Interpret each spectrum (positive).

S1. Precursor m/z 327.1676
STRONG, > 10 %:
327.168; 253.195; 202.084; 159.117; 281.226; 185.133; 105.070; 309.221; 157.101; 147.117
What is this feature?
Best ion formula, uncertain: C17H24N2NaO3+. This scan alone may not settle the call. tR 236 s.

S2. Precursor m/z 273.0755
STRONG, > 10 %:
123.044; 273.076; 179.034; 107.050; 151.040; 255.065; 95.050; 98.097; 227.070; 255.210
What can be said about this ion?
Losses from the precursor: H2O to 255.065, CH2O2 to 227.070. Assigned ions: 179.034 C9H7O4+, 151.040 C8H7O3+, 123.044 C7H7O2+, 107.050 C7H7O+. Tentatively BIDD:ER0071, O=C1c2c(O)cc(O)cc2OCC1c1ccc(O)cc1 (C15H12O5, [M+H]+). Likely class: Isoflavonoids. tR 239 s.
Possible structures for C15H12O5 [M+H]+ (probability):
- BIDD:ER0071, O=C1c2c(O)cc(O)cc2OCC1c1ccc(O)cc1: 50%
- 6-Hydroxydihydrodaidzein, O=C1c2cc(O)c(O)cc2OCC1c1ccc(O)cc1: 18%
- 8-Hydroxydihydrodaidzein, O=C1c2ccc(O)c(O)c2OCC1c1ccc(O)cc1: 5%
- 7,8-dihydroxy-3-(4-hydroxyphenyl)-3,4-dihydrochromen-2-one, O=C1Oc2c(ccc(O)c2O)CC1c1ccc(O)cc1: 4%
- none of these: 23%

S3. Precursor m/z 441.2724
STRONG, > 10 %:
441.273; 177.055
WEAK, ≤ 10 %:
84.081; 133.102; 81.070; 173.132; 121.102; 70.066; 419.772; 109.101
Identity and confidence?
Best ion formula, uncertain: C24H38N2NaO4+. This scan alone may not settle the call. tR 240 s.
Possible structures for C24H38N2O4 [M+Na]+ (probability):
- CCCCCCCCCC(=O)NCCCCNC(=O)C=Cc1ccc(O)c(OC)c1 (in silico): 12%
- none of these: 88%

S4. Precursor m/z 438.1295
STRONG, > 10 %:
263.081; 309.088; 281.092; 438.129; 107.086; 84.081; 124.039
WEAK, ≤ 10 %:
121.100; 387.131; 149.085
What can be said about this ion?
Losses from the precursor: C5H7NO3 to 309.088. C22H20N3O7+; most likely C22H19N3O7 as [M+H]+. No structure assigned. Likely class: Carboxylic acids and derivatives. This scan alone may not settle the call. tR 240 s.
Possible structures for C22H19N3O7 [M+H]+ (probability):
- O=C(O)CCC(NC(=O)c1cc2c([nH]c3ccccc32)c(-c2ccc(CO)o2)n1)C(=O)O (in silico): 17%
- none of these: 83%

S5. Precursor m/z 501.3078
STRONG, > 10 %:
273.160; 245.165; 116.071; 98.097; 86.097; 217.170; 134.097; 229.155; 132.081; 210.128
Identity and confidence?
By mass alone: 134.097 C9H12N+, 132.081 C9H10N+, 116.071 C5H10NO2+, 98.097 C6H12N+, 86.097 C5H12N+. Possible markers: 86.097 (leucine or isoleucine immonium). Formula: undetermined. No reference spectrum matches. tR 241 s.

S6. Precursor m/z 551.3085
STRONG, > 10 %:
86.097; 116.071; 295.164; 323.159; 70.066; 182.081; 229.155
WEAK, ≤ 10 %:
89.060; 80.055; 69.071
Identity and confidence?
By mass alone: 116.071 C5H10NO2+, 89.060 C4H9O2+, 86.097 C5H12N+, 70.066 C4H8N+. Possible markers: 86.097 (leucine or isoleucine immonium), 70.066 (proline immonium). Formula: undetermined. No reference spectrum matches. tR 242 s.

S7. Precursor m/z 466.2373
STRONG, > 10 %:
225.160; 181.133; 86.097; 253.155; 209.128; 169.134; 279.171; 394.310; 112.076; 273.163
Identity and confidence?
By mass alone: 169.134 C9H17N2O+, 112.076 C6H10NO+, 86.097 C5H12N+. Possible markers: 86.097 (leucine or isoleucine immonium). Formula candidates: C23H36N3O5S+ (score 0.09, explains 89%). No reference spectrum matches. tR 243 s.

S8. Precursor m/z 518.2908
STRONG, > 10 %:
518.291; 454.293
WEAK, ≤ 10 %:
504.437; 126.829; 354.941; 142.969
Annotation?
Best ion formula, uncertain: C27H45NNaO5S+. tR 244 s.

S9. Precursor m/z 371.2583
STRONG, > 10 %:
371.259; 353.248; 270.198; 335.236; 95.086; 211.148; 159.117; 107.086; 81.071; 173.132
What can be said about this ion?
Losses from the precursor: H2O to 353.248. Fragment formulas: 353.248 C24H33O2+, 211.148 C16H19+, 95.086 C7H11+. C24H35O3+; most likely C24H38O5 as [M+H-2H2O]+. No structure assigned. Likely class: Steroids and steroid derivatives. tR 245 s.
Possible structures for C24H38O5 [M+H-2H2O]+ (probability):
- CC(CCC(=O)O)C1CCC2C3C(=CC(O)C12C)C1(C)CCC(O)CC1CC3O: 12%
- CC(CCC(=O)O)C1CCC2C3C(=O)C(O)C4CC(O)CCC4(C)C3CCC12C: 10%
- CC(CCC(=O)O)C1CCC2C3C(O)C=C4CC(O)CCC4(C)C3C(O)CC12C: 3%
- none of these: 75%

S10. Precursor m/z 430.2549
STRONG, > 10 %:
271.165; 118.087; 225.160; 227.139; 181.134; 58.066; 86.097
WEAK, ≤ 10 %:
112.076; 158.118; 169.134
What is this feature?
By mass alone: 169.134 C9H17N2O+, 158.118 C8H16NO2+, 118.087 C5H12NO2+, 112.076 C6H10NO+, 86.097 C5H12N+. Formula candidates: C20H36N3O7+ (score 0.29, explains 88%). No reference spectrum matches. tR 245 s.

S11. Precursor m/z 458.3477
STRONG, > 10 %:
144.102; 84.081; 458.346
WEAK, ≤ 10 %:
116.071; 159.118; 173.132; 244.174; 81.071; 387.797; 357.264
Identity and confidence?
By mass alone: 144.102 C7H14NO2+, 84.081 C5H10N+. Possible markers: 84.081 (lysine or pipecolate immonium). Formula candidates: C25H48NO6+ (score 0.85, explains 75%). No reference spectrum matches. tR 249 s.

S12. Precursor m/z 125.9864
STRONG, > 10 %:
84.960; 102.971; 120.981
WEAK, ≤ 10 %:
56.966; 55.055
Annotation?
Likely calcium adduct ion: CaC3H4NO2+. tR 249 s.

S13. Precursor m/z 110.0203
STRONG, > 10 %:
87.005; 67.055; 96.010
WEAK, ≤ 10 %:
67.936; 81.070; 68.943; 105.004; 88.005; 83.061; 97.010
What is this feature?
Formula: undetermined. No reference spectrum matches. tR 249 s.

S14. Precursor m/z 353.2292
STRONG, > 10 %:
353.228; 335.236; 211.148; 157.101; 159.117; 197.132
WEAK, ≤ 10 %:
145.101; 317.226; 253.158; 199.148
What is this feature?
By mass alone: 159.117 C12H15+, 157.101 C12H13+, 145.101 C11H13+. Formula: undetermined. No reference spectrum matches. tR 251 s.

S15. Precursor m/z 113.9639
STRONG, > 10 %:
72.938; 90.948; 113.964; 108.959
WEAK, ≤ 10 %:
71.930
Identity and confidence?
Likely iron adduct ion: FeC2H4NO+. tR 251 s.

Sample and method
Organism or sample type: Rattus norvegicus
Acquired on: Q Exactive
Preparation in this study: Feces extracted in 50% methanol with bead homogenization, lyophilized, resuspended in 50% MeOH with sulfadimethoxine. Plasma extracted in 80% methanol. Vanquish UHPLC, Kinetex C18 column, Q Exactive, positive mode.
Strain: Sprague Dawley
Treatment: control diet
Material: feces
Time: time point 1
Method: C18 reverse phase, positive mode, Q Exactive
Extract: methanol-water methanol-water (1:1)
Latitude and longitude as deposited: 42.06 N, 87.67 W
Study: ONR Primary - Stool and Plasma
